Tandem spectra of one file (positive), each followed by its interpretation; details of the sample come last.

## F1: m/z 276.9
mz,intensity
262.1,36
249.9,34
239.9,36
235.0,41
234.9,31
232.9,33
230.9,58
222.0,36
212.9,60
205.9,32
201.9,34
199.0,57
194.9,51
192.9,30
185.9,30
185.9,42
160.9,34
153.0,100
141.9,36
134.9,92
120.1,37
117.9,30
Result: Likely inorganic or metal-containing ion. Estimated probability 0.65. Retention 1.7 min.

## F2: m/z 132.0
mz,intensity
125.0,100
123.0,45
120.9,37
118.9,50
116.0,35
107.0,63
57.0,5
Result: Likely inorganic or metal-containing ion. Estimated probability 0.65. Retention 1.8 min.

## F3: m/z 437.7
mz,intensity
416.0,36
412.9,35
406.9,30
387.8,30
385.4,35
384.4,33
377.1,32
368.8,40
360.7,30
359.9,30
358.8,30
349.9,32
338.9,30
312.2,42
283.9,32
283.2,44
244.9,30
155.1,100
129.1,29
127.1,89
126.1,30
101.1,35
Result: Likely inorganic or metal-containing ion. Estimated probability 0.65. Retention 2.0 min.

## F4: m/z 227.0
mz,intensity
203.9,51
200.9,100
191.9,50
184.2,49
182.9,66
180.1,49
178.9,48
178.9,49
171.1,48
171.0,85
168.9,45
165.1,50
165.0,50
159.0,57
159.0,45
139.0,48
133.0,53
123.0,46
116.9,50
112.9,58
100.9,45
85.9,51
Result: Likely inorganic or metal-containing ion. Estimated probability 0.65. Retention 2.2 min.

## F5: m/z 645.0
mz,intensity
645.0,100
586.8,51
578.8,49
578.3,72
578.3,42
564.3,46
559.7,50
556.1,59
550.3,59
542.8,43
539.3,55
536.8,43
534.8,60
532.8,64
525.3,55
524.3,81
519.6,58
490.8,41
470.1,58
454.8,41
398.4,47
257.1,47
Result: Likely inorganic or metal-containing ion. Estimated probability 0.65. Retention 2.3 min.

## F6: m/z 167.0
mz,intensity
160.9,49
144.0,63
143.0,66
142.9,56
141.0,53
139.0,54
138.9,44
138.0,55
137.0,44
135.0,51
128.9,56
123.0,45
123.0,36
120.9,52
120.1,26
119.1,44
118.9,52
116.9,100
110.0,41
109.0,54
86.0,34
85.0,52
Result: Likely inorganic or metal-containing ion. Estimated probability 0.65. Retention 2.5 min.

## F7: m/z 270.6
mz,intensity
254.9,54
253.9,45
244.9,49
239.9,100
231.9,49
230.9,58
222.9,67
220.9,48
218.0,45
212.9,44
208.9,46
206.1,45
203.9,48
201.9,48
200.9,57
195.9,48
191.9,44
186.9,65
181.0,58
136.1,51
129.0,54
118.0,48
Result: Likely inorganic or metal-containing ion. Estimated probability 0.65. Retention 2.5 min.

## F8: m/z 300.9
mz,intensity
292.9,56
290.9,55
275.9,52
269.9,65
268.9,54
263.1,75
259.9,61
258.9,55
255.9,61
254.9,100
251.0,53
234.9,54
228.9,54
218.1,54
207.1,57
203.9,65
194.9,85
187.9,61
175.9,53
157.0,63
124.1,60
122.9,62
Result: Likely inorganic or metal-containing ion. Estimated probability 0.65. Retention 5.0 min.

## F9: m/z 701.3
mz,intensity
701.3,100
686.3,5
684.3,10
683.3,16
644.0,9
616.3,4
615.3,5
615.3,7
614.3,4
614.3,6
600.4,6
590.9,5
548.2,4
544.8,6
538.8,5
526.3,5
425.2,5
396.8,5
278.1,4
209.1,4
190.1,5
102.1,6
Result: Tentative composition C37H43F2N8O4+. Retention 5.3 min.

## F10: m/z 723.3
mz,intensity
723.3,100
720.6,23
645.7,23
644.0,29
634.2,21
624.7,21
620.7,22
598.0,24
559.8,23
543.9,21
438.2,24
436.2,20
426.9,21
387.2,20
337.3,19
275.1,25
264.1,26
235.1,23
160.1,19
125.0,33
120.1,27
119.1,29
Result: Tentative composition C37H42F2N8NaO4+. This ion alone may not settle the call. Retention 5.3 min.

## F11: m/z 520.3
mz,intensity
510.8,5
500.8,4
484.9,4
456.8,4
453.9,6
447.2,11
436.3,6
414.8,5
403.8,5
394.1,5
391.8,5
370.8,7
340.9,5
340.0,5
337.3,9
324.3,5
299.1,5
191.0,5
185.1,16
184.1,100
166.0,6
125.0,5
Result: Tentative composition C26H51NO7P+. Class: Glycerophospholipids. Estimated probability 0.68. Retention 6.0 min.

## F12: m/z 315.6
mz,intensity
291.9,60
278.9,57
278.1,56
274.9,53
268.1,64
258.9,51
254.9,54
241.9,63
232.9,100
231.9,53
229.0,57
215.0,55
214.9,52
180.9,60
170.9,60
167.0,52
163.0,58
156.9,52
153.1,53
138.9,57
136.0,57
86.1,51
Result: Likely inorganic or metal-containing ion. Estimated probability 0.65. Retention 6.3 min.

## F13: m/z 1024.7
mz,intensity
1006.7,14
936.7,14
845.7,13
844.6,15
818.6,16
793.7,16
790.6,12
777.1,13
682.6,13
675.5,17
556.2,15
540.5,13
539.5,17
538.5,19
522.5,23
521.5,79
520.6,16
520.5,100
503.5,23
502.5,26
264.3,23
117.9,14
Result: Likely formula C52H97NO18 ([M+H]+, ion C52H98NO18+). Retention 9.0 min.

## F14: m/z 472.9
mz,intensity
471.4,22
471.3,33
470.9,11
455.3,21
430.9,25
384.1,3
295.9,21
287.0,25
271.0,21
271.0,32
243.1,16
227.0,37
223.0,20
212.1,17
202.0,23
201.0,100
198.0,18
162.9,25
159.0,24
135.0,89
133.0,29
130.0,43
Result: Likely inorganic or metal-containing ion. Estimated probability 0.65. Retention 12.6 min.

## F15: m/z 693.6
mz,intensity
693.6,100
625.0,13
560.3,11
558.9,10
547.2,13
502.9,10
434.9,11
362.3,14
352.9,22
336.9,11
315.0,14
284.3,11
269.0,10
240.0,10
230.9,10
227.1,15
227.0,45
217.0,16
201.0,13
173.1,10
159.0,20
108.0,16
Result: Likely inorganic or metal-containing ion. Estimated probability 0.65. Retention 12.9 min.

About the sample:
Organism or sample type: Homo sapiens
Acquired on: maXis
Method: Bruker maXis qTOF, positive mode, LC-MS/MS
Extract: ethyl acetate then methanol
Material: sputum
Clinical group: cystic fibrosis
Project: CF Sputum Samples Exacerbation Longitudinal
Tags: cystic fibrosis, sputum
